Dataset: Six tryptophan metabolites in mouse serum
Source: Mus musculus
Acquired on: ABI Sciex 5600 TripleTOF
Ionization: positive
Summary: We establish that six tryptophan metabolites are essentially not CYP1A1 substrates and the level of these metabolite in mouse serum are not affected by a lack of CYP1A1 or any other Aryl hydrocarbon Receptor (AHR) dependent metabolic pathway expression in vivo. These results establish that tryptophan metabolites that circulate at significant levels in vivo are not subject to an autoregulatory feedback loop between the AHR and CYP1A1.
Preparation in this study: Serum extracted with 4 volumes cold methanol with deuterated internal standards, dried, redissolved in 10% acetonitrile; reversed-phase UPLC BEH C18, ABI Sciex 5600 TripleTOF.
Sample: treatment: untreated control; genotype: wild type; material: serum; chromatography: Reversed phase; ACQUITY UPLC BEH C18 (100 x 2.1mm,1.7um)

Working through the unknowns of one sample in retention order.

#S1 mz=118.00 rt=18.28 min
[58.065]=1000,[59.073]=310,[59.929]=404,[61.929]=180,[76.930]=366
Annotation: Likely inorganic or metal-containing ion. This scan alone may not settle the call.

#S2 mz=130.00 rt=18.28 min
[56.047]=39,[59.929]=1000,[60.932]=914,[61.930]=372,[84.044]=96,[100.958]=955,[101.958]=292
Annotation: Likely inorganic or metal-containing ion.

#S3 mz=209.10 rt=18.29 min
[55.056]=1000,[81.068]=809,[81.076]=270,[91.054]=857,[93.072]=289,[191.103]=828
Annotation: Likely inorganic or metal-containing ion. This scan alone may not settle the call.

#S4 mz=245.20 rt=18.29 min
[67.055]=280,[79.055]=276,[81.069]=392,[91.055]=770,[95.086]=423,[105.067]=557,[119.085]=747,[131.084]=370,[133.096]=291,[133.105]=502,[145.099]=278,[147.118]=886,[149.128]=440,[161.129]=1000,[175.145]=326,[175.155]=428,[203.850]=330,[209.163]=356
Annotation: Likely inorganic or metal-containing ion. This scan alone may not settle the call.

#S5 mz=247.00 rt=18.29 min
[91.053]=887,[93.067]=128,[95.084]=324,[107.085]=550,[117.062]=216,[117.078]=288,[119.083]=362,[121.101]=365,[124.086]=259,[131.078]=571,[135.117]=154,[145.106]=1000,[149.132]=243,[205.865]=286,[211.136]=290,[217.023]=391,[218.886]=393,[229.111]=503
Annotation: Likely inorganic or metal-containing ion. This scan alone may not settle the call.

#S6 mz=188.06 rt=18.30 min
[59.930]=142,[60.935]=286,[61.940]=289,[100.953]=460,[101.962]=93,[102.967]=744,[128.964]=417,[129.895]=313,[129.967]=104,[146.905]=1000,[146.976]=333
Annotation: Likely inorganic or metal-containing ion. This scan alone may not settle the call.

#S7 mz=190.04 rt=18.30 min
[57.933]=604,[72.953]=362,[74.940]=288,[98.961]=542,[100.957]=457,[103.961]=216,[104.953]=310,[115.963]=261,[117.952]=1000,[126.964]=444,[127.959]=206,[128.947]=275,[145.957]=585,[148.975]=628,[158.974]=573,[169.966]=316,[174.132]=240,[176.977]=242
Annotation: Likely inorganic or metal-containing ion. This scan alone may not settle the call.

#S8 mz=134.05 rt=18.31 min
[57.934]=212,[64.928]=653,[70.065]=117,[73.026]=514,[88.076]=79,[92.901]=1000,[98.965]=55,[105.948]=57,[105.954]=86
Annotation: Likely inorganic or metal-containing ion.

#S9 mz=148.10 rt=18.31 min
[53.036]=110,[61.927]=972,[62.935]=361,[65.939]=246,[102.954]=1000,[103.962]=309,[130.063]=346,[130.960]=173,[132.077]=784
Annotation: Likely inorganic or metal-containing ion.

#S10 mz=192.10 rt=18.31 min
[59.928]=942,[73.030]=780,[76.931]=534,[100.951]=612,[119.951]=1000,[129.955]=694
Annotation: Likely inorganic or metal-containing ion. This scan alone may not settle the call.

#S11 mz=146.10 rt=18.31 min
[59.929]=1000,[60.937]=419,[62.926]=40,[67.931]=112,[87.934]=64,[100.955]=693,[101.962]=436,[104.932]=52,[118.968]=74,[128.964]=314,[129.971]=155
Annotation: Likely inorganic or metal-containing ion.

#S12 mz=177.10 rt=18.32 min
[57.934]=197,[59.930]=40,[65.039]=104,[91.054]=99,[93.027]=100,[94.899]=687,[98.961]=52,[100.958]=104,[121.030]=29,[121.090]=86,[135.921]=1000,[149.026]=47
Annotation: Fragments with one fitting formula: 65.039 C5H5+.

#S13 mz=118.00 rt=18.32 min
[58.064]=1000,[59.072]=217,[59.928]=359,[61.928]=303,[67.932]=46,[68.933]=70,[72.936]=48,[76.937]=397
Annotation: Likely inorganic or metal-containing ion. This scan alone may not settle the call.

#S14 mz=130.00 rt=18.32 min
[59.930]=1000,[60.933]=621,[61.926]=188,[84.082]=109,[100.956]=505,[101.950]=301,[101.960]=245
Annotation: Likely inorganic or metal-containing ion.

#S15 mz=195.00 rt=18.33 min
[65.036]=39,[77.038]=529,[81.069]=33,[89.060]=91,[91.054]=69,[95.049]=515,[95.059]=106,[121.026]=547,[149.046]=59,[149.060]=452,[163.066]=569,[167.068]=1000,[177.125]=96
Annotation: No confident match or formula.
